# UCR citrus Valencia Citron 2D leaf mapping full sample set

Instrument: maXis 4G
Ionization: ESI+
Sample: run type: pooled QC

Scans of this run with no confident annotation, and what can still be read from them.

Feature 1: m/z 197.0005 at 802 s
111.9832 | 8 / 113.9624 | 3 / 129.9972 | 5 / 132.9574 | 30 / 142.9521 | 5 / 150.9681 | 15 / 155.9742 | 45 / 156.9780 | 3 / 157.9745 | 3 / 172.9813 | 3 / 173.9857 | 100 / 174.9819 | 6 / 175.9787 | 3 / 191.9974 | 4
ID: Reads as inorganic or metal-containing ion.

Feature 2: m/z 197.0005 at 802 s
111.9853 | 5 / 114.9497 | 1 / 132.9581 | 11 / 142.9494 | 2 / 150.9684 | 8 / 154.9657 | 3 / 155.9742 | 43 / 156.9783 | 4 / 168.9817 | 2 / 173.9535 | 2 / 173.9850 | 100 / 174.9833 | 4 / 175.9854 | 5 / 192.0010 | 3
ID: Reads as inorganic or metal-containing ion.

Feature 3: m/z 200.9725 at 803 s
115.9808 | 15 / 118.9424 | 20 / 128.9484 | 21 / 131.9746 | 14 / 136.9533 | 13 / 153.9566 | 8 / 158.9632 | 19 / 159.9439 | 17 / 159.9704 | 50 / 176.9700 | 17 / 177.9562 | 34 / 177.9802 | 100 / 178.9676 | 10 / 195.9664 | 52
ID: Reads as inorganic or metal-containing ion.

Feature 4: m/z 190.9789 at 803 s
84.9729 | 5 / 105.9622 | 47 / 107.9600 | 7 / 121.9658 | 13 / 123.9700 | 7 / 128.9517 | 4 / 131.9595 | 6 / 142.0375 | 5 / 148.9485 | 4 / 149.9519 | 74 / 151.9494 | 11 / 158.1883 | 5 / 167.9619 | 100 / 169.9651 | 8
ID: Reads as inorganic or metal-containing ion.

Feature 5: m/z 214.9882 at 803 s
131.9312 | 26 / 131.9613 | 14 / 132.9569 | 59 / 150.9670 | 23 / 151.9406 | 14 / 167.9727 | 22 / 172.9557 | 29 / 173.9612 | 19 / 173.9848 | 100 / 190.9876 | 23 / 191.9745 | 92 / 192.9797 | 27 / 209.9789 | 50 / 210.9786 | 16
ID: Reads as inorganic or metal-containing ion. A better scan would help confirm this.

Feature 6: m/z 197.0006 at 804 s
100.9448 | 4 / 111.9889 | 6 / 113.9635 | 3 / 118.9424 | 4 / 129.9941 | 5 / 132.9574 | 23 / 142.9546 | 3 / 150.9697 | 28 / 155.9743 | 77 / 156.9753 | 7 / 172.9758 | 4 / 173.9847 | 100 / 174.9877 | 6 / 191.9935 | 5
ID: Reads as inorganic or metal-containing ion.

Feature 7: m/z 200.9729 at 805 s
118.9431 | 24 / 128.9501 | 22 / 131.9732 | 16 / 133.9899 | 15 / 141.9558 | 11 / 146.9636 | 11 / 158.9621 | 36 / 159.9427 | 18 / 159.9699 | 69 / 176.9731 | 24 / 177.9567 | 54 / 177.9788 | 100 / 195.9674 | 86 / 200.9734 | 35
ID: Reads as inorganic or metal-containing ion.

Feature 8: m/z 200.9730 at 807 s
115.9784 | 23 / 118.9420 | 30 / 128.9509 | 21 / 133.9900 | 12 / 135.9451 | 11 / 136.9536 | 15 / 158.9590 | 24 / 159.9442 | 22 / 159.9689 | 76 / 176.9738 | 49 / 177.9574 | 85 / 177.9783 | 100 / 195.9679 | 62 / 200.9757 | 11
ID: Reads as inorganic or metal-containing ion.

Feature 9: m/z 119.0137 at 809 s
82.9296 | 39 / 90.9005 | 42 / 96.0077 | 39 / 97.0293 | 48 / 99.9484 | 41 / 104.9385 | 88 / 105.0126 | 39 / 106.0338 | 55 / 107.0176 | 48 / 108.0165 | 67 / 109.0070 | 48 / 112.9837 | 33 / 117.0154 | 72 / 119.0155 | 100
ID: No confident formula. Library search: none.

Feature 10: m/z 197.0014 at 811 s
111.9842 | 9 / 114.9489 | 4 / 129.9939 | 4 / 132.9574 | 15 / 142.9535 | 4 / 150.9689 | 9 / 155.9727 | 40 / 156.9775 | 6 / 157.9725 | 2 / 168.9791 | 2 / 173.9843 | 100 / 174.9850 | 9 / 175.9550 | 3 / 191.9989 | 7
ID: Reads as inorganic or metal-containing ion.

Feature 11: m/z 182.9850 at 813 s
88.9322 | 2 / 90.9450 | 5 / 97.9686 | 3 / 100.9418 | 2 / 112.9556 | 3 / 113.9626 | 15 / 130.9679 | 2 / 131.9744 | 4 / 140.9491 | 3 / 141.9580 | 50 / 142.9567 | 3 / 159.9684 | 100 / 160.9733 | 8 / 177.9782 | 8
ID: Reads as inorganic or metal-containing ion.

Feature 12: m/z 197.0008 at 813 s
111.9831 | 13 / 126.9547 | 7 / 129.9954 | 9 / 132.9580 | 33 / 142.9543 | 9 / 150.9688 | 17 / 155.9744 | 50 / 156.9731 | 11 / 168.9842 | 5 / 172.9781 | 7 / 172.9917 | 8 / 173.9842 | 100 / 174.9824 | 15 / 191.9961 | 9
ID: Reads as inorganic or metal-containing ion.

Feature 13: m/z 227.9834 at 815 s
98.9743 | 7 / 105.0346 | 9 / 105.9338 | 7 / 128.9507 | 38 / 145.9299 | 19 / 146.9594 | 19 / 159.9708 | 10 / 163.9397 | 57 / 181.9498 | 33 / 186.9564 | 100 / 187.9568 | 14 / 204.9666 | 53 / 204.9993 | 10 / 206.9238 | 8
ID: Reads as inorganic or metal-containing ion. A better scan would help confirm this.

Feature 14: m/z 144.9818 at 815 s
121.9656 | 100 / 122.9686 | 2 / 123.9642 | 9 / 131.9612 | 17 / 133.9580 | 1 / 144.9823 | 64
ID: Reads as inorganic or metal-containing ion.

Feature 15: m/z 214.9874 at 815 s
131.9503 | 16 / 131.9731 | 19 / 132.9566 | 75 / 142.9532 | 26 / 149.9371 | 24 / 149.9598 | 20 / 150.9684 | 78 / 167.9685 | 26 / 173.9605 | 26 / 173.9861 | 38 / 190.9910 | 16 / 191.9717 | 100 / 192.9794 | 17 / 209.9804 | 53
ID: Reads as inorganic or metal-containing ion.

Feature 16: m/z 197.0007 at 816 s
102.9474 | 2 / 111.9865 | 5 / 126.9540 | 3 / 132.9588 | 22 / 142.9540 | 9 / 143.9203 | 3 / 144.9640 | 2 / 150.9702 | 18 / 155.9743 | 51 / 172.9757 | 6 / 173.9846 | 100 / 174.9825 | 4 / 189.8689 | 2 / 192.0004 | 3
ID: Reads as inorganic or metal-containing ion.

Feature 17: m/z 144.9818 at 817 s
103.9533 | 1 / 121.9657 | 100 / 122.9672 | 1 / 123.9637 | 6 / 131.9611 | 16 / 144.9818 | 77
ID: Reads as inorganic or metal-containing ion.

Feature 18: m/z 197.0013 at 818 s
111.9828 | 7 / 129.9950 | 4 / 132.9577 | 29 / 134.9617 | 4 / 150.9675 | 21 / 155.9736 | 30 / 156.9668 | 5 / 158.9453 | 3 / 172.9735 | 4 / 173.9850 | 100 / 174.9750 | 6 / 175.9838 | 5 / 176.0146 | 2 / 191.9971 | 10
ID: Reads as inorganic or metal-containing ion.

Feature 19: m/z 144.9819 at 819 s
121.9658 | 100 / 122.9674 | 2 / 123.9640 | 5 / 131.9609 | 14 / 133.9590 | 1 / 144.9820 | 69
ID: Reads as inorganic or metal-containing ion.

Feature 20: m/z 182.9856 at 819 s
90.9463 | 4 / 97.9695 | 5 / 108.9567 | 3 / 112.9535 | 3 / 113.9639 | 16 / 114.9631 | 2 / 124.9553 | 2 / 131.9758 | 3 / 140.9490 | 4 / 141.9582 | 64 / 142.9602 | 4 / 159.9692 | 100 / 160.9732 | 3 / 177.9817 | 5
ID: Reads as inorganic or metal-containing ion.

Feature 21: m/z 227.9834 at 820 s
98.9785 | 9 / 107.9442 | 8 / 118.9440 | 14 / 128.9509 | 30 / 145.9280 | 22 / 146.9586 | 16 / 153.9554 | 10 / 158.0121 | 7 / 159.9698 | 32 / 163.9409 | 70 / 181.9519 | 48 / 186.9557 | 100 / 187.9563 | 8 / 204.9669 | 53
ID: Reads as inorganic or metal-containing ion. A better scan would help confirm this.

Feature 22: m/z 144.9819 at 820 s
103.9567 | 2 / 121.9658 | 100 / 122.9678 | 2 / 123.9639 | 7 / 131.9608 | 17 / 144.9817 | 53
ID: Reads as inorganic or metal-containing ion.

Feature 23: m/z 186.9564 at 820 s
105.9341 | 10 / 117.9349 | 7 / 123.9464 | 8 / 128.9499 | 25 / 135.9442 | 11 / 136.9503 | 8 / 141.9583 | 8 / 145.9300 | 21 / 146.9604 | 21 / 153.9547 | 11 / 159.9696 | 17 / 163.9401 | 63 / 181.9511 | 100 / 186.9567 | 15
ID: Reads as inorganic or metal-containing ion.

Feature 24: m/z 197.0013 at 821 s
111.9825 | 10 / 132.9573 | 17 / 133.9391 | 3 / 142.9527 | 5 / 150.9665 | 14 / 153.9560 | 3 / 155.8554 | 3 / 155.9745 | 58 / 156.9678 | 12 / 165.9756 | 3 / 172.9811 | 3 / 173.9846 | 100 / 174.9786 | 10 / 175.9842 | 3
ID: Reads as inorganic or metal-containing ion.

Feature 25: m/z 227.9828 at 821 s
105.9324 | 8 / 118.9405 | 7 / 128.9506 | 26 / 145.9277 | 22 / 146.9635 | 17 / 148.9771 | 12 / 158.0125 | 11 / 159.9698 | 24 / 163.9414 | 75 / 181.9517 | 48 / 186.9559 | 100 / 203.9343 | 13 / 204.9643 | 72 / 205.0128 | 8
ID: Reads as inorganic or metal-containing ion. A better scan would help confirm this.

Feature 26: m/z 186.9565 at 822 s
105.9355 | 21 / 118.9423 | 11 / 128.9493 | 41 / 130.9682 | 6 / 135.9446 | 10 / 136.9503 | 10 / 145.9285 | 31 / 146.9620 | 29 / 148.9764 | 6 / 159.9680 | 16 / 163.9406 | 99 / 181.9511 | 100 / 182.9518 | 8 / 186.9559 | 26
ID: Reads as inorganic or metal-containing ion.

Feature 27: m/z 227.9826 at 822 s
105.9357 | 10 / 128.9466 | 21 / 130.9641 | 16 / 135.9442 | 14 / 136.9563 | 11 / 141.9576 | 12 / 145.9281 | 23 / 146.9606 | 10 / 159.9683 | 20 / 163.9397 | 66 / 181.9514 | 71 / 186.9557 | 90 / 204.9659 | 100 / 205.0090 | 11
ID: Reads as inorganic or metal-containing ion.

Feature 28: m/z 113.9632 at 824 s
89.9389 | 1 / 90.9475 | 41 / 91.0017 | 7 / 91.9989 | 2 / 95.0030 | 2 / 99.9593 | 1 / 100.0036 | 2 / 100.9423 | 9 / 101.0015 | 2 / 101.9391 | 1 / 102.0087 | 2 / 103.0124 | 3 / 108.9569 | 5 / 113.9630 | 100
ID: Reads as inorganic or metal-containing ion.

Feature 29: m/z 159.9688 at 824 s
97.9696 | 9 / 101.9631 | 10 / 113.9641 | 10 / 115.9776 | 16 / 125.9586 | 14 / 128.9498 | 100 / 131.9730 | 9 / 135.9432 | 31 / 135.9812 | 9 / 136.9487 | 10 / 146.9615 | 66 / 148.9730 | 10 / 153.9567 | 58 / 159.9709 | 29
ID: Reads as inorganic or metal-containing ion.
